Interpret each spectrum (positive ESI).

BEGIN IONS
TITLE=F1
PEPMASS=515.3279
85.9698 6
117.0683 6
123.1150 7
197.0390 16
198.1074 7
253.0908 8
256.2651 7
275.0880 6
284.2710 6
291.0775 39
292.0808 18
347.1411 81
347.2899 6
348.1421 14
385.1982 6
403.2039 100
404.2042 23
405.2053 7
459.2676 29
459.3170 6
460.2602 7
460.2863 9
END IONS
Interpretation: Ion C31H48O4P+, likely [M+H]+ of C31H47O4P; structure open. Retention time: 9.5 min.
Fragment ions: 459.2676 C27H40O4P+ (loss of C4H8); 403.2039 C23H32O4P+; 347.1411 C19H24O4P+; 291.0775 C15H16O4P+
Ranked candidates for C31H47O4P [M+H]+: CC(=O)CP(=O)(Oc1ccc(C(C)(C)C)cc1C(C)(C)C)Oc1ccc(C(C)(C)C)cc1C(C)(C)C (in silico), p=0.06; CC(C)(C)c1cc2c(c(C(C)(C)C)c1)OP(=O)(O)Oc1c(cc(C(C)(C)C)cc1C(C)(C)C)CCC2, p=0.06; other, p=0.88

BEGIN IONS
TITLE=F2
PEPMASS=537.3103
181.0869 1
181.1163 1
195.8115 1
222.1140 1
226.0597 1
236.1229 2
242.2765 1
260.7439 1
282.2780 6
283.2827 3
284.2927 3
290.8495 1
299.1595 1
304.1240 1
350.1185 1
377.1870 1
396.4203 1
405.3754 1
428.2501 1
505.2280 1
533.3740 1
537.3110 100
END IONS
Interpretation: Best ion formula, uncertain: C31H47NaO4P+. Another ion of the same compound would help confirm this. Retention time: 9.6 min.

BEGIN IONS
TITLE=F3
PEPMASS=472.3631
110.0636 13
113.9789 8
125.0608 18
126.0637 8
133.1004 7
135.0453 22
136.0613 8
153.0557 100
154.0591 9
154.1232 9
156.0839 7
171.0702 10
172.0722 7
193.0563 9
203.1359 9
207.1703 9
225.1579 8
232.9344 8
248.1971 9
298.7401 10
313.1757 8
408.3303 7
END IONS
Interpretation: Best ion formula, uncertain: C26H50NO6+. Retention time: 9.7 min.
Fragment ions: 408.3303 C21H46NO6+ (loss of C5H4); 154.1232 C9H16NO+; 153.0557 C8H9O3+; 135.0453 C8H7O2+; 133.1004 C10H13+; 125.0608 C7H9O2+
Ranked candidates for C26H46O6 [M+NH4]+: CCCCCCCCCCCCCCCCCC(=O)OC1C=C(C(=O)OC)CC(O)C1O, p=0.11; CCCCCCCCCCCCCCCCCC(=O)OC1CC(C(=O)OC)=CC(O)C1O, p=0.05; CCCCCCCCCCCCCCCCCC(=O)OC1C(O)C=C(C(=O)OC)CC1O, p=0.04; other, p=0.80

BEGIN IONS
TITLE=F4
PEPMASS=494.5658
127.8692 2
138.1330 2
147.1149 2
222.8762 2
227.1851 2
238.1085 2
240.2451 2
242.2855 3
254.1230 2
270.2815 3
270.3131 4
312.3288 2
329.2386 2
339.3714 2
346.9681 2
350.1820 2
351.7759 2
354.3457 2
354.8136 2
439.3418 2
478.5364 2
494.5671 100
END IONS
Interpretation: Best ion formula, uncertain: C34H72N+. Retention time: 9.7 min.

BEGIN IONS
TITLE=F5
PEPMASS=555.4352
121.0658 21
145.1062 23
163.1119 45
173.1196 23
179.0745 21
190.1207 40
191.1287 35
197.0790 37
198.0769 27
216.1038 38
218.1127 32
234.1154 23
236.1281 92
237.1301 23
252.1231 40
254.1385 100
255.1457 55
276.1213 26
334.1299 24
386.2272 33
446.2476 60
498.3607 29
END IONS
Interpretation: Ion C31H59N2O6+, likely [M+NH4]+ of C31H55NO6; structure open. Another ion of the same compound would help confirm this. Retention time: 9.7 min.
Fragment ions: 276.1213 C15H18NO4+; 254.1385 C13H20NO4+; 252.1231 C13H18NO4+; 236.1281 C13H18NO3+; 216.1038 C13H14NO2+; 198.0769 C9H12NO4+; 191.1287 C9H19O4+; 163.1119 C11H15O+; 121.0658 C8H9O+

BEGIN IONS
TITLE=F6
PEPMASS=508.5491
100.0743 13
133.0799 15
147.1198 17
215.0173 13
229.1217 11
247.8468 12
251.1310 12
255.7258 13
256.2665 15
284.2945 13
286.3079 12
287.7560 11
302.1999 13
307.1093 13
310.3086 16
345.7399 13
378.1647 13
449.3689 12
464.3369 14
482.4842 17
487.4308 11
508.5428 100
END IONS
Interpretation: Best ion formula, uncertain: C34H70NO+. A better scan would help confirm this. Retention time: 9.7 min.

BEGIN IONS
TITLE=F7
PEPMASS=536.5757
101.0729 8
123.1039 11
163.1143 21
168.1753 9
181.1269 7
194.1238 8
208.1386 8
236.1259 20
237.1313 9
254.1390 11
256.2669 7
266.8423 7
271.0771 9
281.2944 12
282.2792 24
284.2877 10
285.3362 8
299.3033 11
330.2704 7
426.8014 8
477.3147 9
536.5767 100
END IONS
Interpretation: Best ion formula, uncertain: C36H74NO+. A better scan would help confirm this. Retention time: 9.7 min.

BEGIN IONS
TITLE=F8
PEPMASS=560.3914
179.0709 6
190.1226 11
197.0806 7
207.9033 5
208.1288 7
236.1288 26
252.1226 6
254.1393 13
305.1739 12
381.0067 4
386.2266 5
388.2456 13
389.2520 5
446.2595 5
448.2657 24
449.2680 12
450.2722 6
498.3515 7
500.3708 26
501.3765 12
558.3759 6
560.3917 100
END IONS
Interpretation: Ion C31H55NNaO6+, likely [M+Na]+ of C31H55NO6; structure open. Retention time: 9.7 min.
Fragment ions: 560.3917 C31H55NNaO6+ (precursor); 500.3708 C29H51NNaO4+ (loss of C2H4O2); 498.3515 C29H49NNaO4+ (loss of C2H6O2); 448.2657 C23H39NNaO6+; 388.2456 C21H35NNaO4+; 254.1393 C13H20NO4+; 236.1288 C13H18NO3+; 197.0806 C10H13O4+; 190.1226 C12H16NO+; 179.0709 C10H11O3+

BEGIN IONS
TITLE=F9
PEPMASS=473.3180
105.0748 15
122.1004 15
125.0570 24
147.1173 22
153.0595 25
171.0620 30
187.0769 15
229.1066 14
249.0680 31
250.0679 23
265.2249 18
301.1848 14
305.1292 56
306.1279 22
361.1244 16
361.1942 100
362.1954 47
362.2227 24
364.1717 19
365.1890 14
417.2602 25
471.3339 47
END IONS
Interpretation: Composition C29H46O3P+; not identified further. A better scan would help confirm this. Much of the strong signal is not assigned to this ion. Retention time: 9.8 min.

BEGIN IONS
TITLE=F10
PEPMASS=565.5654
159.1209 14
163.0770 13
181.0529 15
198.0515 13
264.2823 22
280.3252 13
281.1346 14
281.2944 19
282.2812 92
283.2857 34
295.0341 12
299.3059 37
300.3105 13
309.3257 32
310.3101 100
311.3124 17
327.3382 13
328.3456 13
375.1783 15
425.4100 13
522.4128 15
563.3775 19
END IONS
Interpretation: Best ion formula, uncertain: C36H73N2O2+. Retention time: 10.0 min.
Fragment ions: 425.4100 C26H53N2O2+; 327.3382 C20H43N2O+; 310.3101 C20H40NO+; 309.3257 C20H41N2+; 299.3059 C18H39N2O+; 282.2812 C18H36NO+; 281.2944 C18H37N2+
Ranked candidates for C36H72N2O2 [M+H]+: N-[2-(hexadecanoylamino)ethyl]octadecanamide, CCCCCCCCCCCCCCCCCC(=O)NCCNC(=O)CCCCCCCCCCCCCCC, p=0.36; N-[4-(hexadecanoylamino)butyl]hexadecanamide, CCCCCCCCCCCCCCCC(=O)NCCCCNC(=O)CCCCCCCCCCCCCCC, p=0.03; other, p=0.61

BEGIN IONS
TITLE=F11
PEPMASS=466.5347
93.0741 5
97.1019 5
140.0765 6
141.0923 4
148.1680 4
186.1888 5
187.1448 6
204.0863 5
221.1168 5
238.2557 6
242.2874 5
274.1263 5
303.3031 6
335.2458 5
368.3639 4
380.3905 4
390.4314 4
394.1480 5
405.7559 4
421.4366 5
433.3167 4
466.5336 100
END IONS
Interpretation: Best ion formula, uncertain: C32H68N+. A better scan would help confirm this. Retention time: 10.0 min.

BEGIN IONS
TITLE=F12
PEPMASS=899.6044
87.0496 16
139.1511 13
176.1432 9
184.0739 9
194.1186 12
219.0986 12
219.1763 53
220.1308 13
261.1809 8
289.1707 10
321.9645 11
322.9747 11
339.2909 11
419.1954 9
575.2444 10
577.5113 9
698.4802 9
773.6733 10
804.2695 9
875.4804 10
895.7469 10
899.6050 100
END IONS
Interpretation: Best ion formula, uncertain: C56H83O9+. Another ion of the same compound would help confirm this. Retention time: 10.1 min.

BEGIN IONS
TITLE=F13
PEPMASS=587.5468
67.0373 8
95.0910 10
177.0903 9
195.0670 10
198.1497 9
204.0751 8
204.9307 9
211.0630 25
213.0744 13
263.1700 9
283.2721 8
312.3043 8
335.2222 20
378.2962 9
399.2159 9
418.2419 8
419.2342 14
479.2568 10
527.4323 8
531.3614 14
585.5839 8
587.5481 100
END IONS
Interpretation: Best ion formula, uncertain: C36H72N2NaO2+. Another ion of the same compound would help confirm this. Retention time: 10.2 min.

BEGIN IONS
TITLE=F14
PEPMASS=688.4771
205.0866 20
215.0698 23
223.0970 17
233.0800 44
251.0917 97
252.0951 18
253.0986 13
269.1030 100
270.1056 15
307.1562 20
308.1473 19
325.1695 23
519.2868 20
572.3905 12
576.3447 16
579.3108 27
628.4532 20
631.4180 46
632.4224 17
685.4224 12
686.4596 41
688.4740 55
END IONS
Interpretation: Mass differences fit C2H4O2 to 628.4532. Retention time: 10.2 min.

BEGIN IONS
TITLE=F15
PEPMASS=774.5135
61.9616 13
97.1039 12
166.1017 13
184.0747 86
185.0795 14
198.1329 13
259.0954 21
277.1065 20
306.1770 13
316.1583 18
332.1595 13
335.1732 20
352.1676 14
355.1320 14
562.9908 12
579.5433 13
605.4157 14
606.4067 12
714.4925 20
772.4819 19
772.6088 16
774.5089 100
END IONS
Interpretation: Best ion formula, uncertain: C44H73NO8P+. A better scan would help confirm this. Retention time: 10.2 min.

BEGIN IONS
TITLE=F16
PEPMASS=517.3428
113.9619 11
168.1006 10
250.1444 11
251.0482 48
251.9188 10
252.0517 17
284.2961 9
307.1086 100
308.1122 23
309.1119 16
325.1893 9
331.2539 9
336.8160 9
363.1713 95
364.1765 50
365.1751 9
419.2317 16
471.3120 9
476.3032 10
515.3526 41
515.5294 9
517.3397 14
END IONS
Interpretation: Ranked ion formulas (unconfirmed): C33H45N2O3+ 0.10. Retention time: 10.3 min.

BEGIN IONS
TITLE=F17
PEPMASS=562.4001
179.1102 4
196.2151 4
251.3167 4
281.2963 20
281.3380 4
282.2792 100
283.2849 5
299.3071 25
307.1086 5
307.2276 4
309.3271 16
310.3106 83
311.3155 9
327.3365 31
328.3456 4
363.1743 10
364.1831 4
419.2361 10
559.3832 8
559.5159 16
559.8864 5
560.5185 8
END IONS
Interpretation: Best ion formula, uncertain: C33H57NO4P+. Retention time: 10.4 min.
Fragment ions: 419.2361 C24H36O4P+; 363.1743 C20H28O4P+; 310.3106 C20H40NO+; 307.1086 C16H20O4P+; 282.2792 C18H36NO+
Ranked candidates for C33H53O4P [M+NH4]+: bis(2,4-ditert-butylphenyl) pentyl phosphate, CCCCCOP(=O)(Oc1ccc(C(C)(C)C)cc1C(C)(C)C)Oc1ccc(C(C)(C)C)cc1C(C)(C)C, p=0.12; other, p=0.88

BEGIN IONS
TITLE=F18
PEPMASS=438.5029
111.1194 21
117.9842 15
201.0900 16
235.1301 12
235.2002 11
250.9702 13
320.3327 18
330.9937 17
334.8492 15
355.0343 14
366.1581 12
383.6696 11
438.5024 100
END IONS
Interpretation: Best ion formula, uncertain: C30H64N+. A better scan would help confirm this. Retention time: 10.4 min.

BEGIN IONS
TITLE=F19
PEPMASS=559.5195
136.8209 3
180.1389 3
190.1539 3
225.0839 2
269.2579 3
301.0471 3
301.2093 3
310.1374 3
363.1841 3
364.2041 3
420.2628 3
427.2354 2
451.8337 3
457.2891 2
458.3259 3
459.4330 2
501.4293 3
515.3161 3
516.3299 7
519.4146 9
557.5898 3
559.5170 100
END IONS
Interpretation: Best ion formula, uncertain: C34H68N2NaO2+. Another ion of the same compound would help confirm this. Retention time: 10.5 min.

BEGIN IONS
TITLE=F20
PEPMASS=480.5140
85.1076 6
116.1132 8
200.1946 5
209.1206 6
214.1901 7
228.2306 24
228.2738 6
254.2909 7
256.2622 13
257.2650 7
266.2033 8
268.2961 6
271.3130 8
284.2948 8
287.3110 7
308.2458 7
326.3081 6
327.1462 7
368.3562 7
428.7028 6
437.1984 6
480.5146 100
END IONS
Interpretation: Best ion formula, uncertain: C32H66NO+. Retention time: 10.5 min.

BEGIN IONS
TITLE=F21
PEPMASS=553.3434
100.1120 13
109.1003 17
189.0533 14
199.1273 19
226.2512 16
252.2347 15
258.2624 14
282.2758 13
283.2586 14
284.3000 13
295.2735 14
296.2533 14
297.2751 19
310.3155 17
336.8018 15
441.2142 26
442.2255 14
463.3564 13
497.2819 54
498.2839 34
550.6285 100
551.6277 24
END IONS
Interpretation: Mass differences fit C4H8 to 497.2819. Small ions: 100.1120 C6H14N+. Retention time: 10.6 min.

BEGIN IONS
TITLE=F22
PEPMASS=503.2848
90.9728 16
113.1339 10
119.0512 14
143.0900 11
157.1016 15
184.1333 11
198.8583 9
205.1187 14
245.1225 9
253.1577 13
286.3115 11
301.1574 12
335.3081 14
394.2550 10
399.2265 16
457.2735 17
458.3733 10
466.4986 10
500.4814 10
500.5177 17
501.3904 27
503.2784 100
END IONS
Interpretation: Small ions: 157.1016 C12H13+, 113.1339 C8H17+. Retention time: 10.6 min.

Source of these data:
Organism listed for the study: Homo sapiens
Instrument: maXis
Preparation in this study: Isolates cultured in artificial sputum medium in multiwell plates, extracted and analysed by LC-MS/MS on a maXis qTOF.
Medium: artificial sputum medium
Material: culture
Title: CF Strains ASM Media
Repository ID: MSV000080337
